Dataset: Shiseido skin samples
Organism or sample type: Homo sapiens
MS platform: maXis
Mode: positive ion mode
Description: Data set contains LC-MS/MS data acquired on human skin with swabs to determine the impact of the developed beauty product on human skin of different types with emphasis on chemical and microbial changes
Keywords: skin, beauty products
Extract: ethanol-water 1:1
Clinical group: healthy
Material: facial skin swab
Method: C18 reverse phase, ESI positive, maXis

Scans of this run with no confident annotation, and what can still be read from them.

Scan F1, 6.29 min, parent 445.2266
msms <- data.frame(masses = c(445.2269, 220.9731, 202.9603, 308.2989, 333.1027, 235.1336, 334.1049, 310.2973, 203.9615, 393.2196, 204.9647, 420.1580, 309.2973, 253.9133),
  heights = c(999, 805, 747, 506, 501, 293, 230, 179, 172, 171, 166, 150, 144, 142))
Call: The ion is C20H38NaO7S+. A better scan would help confirm this.

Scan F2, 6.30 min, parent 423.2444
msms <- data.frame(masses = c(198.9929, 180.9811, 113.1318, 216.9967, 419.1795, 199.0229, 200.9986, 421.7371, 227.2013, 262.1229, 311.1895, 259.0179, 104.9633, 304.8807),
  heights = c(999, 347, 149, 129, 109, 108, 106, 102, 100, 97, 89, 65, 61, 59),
  assignment = c("C4H7O7S+", "C4H5O6S+", "C8H17+", NA, NA, NA, NA, NA, "C14H27O2+", NA, "C14H31O5S+", NA, "C2HO3S+", NA))
Call: Tentatively Docusate, CCCCC(CC)COC(=O)CC(C(=O)OCC(CC)CCCC)S(=O)(=O)O (C20H38O7S, [M+H]+). Class: Fatty Acyls.
Chance of each structure for C20H38O7S [M+H]+: Docusate, CCCCC(CC)COC(=O)CC(C(=O)OCC(CC)CCCC)S(=O)(=O)O 0.58; none of these 0.42

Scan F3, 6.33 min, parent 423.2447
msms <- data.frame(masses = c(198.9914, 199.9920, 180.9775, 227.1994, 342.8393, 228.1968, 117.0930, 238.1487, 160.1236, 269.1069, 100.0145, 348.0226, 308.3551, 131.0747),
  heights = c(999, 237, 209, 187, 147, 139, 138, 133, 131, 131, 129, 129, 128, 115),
  assignment = c("C4H7O7S+", NA, NA, "C14H27O2+", NA, NA, "C6H13O2+", NA, NA, "C10H21O6S+", NA, NA, NA, NA))
Call: Tentatively Docusate, CCCCC(CC)COC(=O)CC(C(=O)OCC(CC)CCCC)S(=O)(=O)O (C20H38O7S, [M+H]+).
Chance of each structure for C20H38O7S [M+H]+: Docusate, CCCCC(CC)COC(=O)CC(C(=O)OCC(CC)CCCC)S(=O)(=O)O 0.58; none of these 0.42

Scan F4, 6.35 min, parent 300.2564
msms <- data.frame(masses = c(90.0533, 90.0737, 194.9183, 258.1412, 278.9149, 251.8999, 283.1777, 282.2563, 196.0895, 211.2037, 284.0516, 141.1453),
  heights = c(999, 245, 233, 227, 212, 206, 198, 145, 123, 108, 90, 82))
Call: Best ion formula, uncertain: C17H34NO3+. A better scan would help confirm this. Much of the strong signal is not assigned to this ion.

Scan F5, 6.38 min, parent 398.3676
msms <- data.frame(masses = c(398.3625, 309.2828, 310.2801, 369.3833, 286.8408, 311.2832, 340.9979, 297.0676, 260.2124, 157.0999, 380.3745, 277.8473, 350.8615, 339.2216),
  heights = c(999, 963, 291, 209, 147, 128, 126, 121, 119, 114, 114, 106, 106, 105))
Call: Best ion formula, uncertain: C24H48NO3+. A better scan would help confirm this. Much of the strong signal is not assigned to this ion.

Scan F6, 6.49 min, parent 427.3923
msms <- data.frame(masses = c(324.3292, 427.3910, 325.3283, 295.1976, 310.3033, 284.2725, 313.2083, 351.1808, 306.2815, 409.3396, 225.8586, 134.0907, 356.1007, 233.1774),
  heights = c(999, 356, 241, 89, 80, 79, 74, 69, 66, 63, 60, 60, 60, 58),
  assignment = c("C21H42NO+", "C25H51N2O3+ (precursor)", NA, NA, NA, NA, NA, NA, NA, NA, NA, NA, NA, NA))
Call: [M+H]+ of C25H50N2O3; a weak lead is carboxymethyl-dimethyl-[3-(octadecanoylamino)propyl]azanium, CCCCCCCCCCCCCCCCCC(=O)NCCC[N+](C)(C)CC(=O)[O-] or something close to it. A better scan would help confirm this.
Chance of each structure for C25H50N2O3 [M+H]+: carboxymethyl-dimethyl-[3-(octadecanoylamino)propyl]azanium, CCCCCCCCCCCCCCCCCC(=O)NCCC[N+](C)(C)CC(=O)[O-] 0.55; CC(C)CCCCCCCCCCCCCCC(=O)NCCC[N+](C)(C)CC(=O)[O-] 0.04; none of these 0.41

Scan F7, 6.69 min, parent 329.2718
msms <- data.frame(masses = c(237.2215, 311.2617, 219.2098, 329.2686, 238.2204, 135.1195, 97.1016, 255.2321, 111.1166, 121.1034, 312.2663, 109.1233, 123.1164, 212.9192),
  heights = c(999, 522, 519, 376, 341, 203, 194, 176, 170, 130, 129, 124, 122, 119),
  assignment = c("C16H29O+ (loss of C3H8O3)", "C19H35O3+ (loss of H2O)", "C16H27+", "C19H37O4+ (precursor)", NA, NA, "C7H13+", "C16H31O2+ (loss of C3H6O2)", "C8H15+", NA, NA, NA, "C9H15+", NA))
Call: Likely the lipid MG 16:1 (C19H36O4, [M+H]+).

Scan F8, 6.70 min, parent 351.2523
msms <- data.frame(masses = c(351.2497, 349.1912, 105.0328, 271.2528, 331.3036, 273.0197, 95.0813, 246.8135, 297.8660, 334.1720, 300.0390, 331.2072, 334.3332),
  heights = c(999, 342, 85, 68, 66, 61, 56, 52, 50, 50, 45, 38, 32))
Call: The ion is C19H36NaO4+. This ion alone may not settle the call.

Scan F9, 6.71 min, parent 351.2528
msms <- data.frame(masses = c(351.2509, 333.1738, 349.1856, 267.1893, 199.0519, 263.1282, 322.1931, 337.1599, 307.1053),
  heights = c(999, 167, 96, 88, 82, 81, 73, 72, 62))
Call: The ion is C19H36NaO4+. This ion alone may not settle the call.

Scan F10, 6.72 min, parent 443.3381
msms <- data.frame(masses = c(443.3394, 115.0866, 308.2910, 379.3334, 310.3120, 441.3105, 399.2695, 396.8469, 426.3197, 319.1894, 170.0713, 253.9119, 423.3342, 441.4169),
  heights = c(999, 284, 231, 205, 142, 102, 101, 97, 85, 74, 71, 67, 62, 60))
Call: Precursor loses HF to 423.3342. By mass alone: 115.0866 C5H11N2O+.

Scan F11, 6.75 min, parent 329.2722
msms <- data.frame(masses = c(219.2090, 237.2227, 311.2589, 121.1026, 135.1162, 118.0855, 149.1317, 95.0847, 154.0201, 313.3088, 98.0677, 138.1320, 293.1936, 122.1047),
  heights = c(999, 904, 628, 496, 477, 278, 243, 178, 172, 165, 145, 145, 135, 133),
  assignment = c("C16H27+", "C16H29O+ (loss of C3H8O3)", "C19H35O3+ (loss of H2O)", "C9H13+", "C10H15+", NA, "C11H17+", "C7H11+", NA, NA, NA, NA, NA, NA))
Call: Likely the lipid MG 16:1 (C19H36O4, [M+H]+).

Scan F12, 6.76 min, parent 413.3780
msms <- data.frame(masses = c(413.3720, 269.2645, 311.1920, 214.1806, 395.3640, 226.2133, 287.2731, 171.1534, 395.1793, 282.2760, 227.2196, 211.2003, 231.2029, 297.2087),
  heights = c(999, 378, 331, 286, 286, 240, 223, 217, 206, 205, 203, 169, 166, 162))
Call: Precursor loses H2O to 395.3640.

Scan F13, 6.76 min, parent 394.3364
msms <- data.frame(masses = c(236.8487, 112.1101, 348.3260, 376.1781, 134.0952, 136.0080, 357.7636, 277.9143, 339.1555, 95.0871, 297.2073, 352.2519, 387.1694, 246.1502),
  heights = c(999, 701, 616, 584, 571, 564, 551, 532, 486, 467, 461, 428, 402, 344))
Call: Best ion formula, uncertain: C24H44NO3+. A better scan would help confirm this.

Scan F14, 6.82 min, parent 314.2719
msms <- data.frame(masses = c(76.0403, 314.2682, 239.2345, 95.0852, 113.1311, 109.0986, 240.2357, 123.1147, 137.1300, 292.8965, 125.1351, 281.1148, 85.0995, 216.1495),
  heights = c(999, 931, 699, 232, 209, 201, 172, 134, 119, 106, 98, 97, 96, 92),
  assignment = c("C2H6NO2+", "C18H36NO3+ (precursor)", "C16H31O+ (loss of C2H5NO2)", "C7H11+", "C8H17+", NA, NA, NA, NA, NA, NA, NA, "C6H13+", NA))
Call: Likely N-palmitoylglycine, CCCCCCCCCCCCCCCC(=O)NCC(=O)O or a close isomer (C18H35NO3, [M+H]+). Class: Carboxylic acids and derivatives. A better scan would help confirm this.
Chance of each structure for C18H35NO3 [M+H]+: N-palmitoylglycine, CCCCCCCCCCCCCCCC(=O)NCC(=O)O 0.35; none of these 0.65

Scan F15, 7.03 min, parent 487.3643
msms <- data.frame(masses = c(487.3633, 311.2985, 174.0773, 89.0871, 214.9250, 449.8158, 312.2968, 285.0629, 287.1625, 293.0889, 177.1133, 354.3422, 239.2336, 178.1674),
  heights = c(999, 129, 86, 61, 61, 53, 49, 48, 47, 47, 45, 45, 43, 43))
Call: Best ion formula, uncertain: C25H52NaO7+. This ion alone may not settle the call.

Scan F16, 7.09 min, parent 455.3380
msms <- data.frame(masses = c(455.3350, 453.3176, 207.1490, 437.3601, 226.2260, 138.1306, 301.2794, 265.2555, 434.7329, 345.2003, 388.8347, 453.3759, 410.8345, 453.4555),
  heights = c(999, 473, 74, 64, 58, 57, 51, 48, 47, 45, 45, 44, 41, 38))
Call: Best ion formula, uncertain: C24H48NaO6+. This ion alone may not settle the call.

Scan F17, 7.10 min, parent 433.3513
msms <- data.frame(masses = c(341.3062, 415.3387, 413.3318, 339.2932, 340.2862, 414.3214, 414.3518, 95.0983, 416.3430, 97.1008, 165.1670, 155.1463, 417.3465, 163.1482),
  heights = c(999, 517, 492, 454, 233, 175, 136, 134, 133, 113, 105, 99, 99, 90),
  assignment = c("C21H41O3+ (loss of C3H8O3)", "C24H47O5+ (loss of H2O)", NA, "C21H39O3+ (loss of C3H10O3)", NA, NA, NA, NA, NA, "C7H13+", NA, NA, NA, "C12H19+"))
Call: Best ion formula, uncertain: C24H49O6+.
Chance of each structure for C24H48O6 [M+H]+: 3-(2,3-Dihydroxypropoxy)-2-hydroxypropyl stearate, CCCCCCCCCCCCCCCCCC(=O)OCC(O)COCC(O)CO 0.21; CC(C)CCCCCCCCCCCCCCC(=O)OCC(O)COCC(O)CO 0.10; CCCCCCCCCCCCCCCCCC(=O)OC(CO)COCC(O)CO 0.08; [2-(2,3-dihydroxypropoxy)-3-hydroxypropyl] octadecanoate, CCCCCCCCCCCCCCCCCC(=O)OCC(CO)OCC(O)CO 0.04; none of these 0.57

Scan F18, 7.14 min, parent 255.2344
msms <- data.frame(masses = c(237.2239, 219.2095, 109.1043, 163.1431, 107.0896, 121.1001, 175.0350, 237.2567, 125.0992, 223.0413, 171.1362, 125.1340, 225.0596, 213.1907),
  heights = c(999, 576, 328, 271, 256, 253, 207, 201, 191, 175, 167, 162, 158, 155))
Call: C16H31O2+; most likely C16H30O2 as [M+H]+. No structure assigned.

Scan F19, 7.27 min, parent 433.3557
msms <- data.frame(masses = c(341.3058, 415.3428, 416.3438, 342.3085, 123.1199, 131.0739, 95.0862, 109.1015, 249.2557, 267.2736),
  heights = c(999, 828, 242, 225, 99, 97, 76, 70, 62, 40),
  assignment = c("C21H41O3+ (loss of C3H8O3)", "C24H47O5+ (loss of H2O)", NA, NA, NA, NA, "C7H11+", "C8H13+", NA, NA))
Call: Best ion formula, uncertain: C24H49O6+. A better scan would help confirm this.
Chance of each structure for C24H48O6 [M+H]+: 3-(2,3-Dihydroxypropoxy)-2-hydroxypropyl stearate, CCCCCCCCCCCCCCCCCC(=O)OCC(O)COCC(O)CO 0.30; CC(C)CCCCCCCCCCCCCCC(=O)OCC(O)COCC(O)CO 0.05; none of these 0.65

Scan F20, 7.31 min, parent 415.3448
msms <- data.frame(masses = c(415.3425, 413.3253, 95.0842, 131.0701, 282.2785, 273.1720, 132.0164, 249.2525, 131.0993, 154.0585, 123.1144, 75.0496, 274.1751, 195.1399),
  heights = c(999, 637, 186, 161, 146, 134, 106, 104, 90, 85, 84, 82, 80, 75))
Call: Best ion formula, uncertain: C24H47O5+. This ion alone may not settle the call.

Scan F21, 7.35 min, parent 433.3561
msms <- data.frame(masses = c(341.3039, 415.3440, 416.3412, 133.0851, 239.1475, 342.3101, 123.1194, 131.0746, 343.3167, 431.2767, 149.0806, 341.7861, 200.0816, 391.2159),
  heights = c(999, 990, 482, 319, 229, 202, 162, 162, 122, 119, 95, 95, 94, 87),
  assignment = c("C21H41O3+ (loss of C3H8O3)", "C24H47O5+ (loss of H2O)", NA, NA, "C10H23O6+", NA, NA, NA, NA, NA, "C6H13O4+", NA, NA, NA))
Call: Best ion formula, uncertain: C24H49O6+.
Chance of each structure for C24H48O6 [M+H]+: 3-(2,3-Dihydroxypropoxy)-2-hydroxypropyl stearate, CCCCCCCCCCCCCCCCCC(=O)OCC(O)COCC(O)CO 0.38; CC(C)CCCCCCCCCCCCCCC(=O)OCC(O)COCC(O)CO 0.07; none of these 0.55

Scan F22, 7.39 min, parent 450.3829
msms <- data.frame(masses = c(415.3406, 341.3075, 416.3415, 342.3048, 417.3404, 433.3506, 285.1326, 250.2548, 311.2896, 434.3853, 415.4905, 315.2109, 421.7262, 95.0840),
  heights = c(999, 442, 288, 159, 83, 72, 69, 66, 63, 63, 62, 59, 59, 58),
  assignment = c("C24H47O5+ (loss of H2O + NH3)", "C21H41O3+", NA, NA, NA, "C24H49O6+ (loss of NH3)", NA, NA, NA, NA, NA, NA, NA, "C7H11+"))
Call: Best ion formula, uncertain: C24H52NO6+.
Chance of each structure for C24H48O6 [M+NH4]+: 3-(2,3-Dihydroxypropoxy)-2-hydroxypropyl stearate, CCCCCCCCCCCCCCCCCC(=O)OCC(O)COCC(O)CO 0.43; none of these 0.57

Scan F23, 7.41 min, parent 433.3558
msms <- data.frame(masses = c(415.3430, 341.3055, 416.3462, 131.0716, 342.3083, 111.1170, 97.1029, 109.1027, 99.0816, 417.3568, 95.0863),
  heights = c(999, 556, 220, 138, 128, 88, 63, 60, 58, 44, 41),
  assignment = c("C24H47O5+ (loss of H2O)", "C21H41O3+ (loss of C3H8O3)", NA, "C6H11O3+", NA, "C8H15+", "C7H13+", "C8H13+", "C6H11O+", NA, "C7H11+"))
Call: [M+H]+ of C24H48O6; a weak lead is 3-(2,3-Dihydroxypropoxy)-2-hydroxypropyl stearate, CCCCCCCCCCCCCCCCCC(=O)OCC(O)COCC(O)CO or something close to it. Class: Glycerolipids.
Chance of each structure for C24H48O6 [M+H]+: 3-(2,3-Dihydroxypropoxy)-2-hydroxypropyl stearate, CCCCCCCCCCCCCCCCCC(=O)OCC(O)COCC(O)CO 0.34; CC(C)CCCCCCCCCCCCCCC(=O)OCC(O)COCC(O)CO 0.11; [2-(2,3-dihydroxypropoxy)-3-hydroxypropyl] octadecanoate, CCCCCCCCCCCCCCCCCC(=O)OCC(CO)OCC(O)CO 0.03; none of these 0.52

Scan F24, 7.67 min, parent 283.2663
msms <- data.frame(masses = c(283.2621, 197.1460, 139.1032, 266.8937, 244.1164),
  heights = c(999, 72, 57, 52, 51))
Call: Best ion formula, uncertain: C18H35O2+. A better scan would help confirm this.

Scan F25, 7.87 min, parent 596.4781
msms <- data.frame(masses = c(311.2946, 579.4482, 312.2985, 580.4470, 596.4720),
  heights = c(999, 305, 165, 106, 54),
  assignment = c("C20H39O2+", "C31H63O9+ (loss of NH3)", NA, "C30H62NO9+ (loss of CH4)", "C31H66NO9+ (precursor)"))
Call: Best ion formula, uncertain: C31H66NO9+.
Chance of each structure for C31H62O9 [M+NH4]+: CCCCCCCCCCCCCCCCCC(=O)OCCOCC(COCCOCCOCCO)OCCO (in silico) 0.10; CCCCCCCCCCCCCCCCCC(=O)OCCOCC(O)COCCOCCOCCOCCO (in silico) 0.03; none of these 0.87

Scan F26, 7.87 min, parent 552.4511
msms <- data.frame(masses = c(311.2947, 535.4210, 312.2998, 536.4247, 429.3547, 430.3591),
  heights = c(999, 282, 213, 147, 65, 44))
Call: C29H62NO8+; most likely C29H58O8 as [M+NH4]+. No structure assigned. Much of the strong signal is not assigned to this ion.

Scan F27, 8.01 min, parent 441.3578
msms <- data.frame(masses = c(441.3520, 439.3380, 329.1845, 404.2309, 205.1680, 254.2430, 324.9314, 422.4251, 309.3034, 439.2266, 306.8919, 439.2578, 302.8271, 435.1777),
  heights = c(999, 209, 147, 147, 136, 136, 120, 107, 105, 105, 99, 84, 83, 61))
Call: Best ion formula, uncertain: C24H50NaO5+. This ion alone may not settle the call.

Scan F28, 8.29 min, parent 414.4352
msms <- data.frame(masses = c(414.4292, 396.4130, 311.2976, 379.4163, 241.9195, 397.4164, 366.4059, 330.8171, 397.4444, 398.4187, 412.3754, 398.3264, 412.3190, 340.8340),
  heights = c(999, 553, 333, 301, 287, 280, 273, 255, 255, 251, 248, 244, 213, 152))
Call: Best ion formula, uncertain: C26H56NO2+. A better scan would help confirm this. Much of the strong signal is not assigned to this ion.

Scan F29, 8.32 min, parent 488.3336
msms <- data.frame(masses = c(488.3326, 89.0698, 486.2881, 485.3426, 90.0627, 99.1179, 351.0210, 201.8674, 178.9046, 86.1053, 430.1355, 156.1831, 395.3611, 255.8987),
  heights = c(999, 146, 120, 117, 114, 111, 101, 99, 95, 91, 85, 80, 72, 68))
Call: By mass alone: 99.1179 C7H15+, 89.0698 C3H9N2O+.
